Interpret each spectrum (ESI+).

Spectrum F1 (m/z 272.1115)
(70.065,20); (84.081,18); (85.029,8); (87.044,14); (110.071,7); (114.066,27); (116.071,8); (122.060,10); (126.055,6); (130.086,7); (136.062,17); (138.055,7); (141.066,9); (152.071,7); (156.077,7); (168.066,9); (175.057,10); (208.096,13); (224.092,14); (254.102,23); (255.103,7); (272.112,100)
Best ion formula, uncertain: C10H19NNaO6+. This ion alone may not settle the call. RT = 19 s.
Peak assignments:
  70.065 C4H8N+
  84.081 C5H10N+
  85.029 C4H5O2+
  87.044 C4H7O2+
  122.060 C7H8NO+
  126.055 C6H8NO2+
  130.086 C6H12NO2+
  138.055 C7H8NO2+
  152.071 C8H10NO2+
  168.066 C8H10NO3+
  272.112 precursor

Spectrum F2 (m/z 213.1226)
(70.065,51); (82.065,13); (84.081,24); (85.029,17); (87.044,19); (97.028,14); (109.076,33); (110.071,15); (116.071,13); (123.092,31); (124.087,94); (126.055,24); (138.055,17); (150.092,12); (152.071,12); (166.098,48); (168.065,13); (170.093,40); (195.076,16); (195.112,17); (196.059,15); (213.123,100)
Ion C10H17N2O3+, likely [M+H]+ of C10H16N2O3; structure open. RT = 20 s.
Possible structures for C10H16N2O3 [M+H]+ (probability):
  Pro-Pro, O=C(O)C1CCCN1C(=O)C1CCCN1, p=50%
  other, p=50%
Peak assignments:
  70.065 C4H8N+
  82.065 C5H8N+
  84.081 C5H10N+
  85.029 C4H5O2+
  87.044 C4H7O2+
  97.028 C5H5O2+
  109.076 C6H9N2+
  116.071 C5H10NO2+ (loss of C5H7NO)
  123.092 C7H11N2+ (loss of C3H6O3)
  126.055 C6H8NO2+ (loss of C4H9NO)
  138.055 C7H8NO2+ (loss of C3H9NO)
  150.092 C9H12NO+ (loss of CH5NO2)
  152.071 C8H10NO2+ (loss of C2H7NO)
  168.065 C8H10NO3+ (loss of C2H7N)
  195.112 C10H15N2O2+ (loss of H2O)
  213.123 precursor

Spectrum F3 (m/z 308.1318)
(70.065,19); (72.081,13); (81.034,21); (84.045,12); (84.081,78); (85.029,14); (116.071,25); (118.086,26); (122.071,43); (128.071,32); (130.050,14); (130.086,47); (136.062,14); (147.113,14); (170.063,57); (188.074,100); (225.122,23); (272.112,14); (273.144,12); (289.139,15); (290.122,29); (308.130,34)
Candidate ion formulas, none certain: C16H22NO3S+ 0.27. Neutral losses: H2O to 290.122, 2 H2O to 272.112. Small ions: 147.113 C6H15N2O2+, 130.050 C5H8NO3+, 118.086 C5H12NO2+, 116.071 C5H10NO2+, 85.029 C4H5O2+, 84.081 C5H10N+, 84.045 C4H6NO+, 81.034 C5H5O+, 72.081 C4H10N+, 70.065 C4H8N+. Commonly read as 84.081 (lysine or pipecolate immonium), 70.065 (proline immonium), though other structures fit. RT = 20 s

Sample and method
Organism: Mus musculus
Instrument: Q Exactive
Study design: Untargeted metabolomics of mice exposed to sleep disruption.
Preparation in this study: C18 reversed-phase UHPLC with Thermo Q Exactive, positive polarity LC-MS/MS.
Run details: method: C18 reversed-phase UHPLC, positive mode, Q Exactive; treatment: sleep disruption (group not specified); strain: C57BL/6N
Data set: ONR MouseStudy
Keywords: Sleep disruption
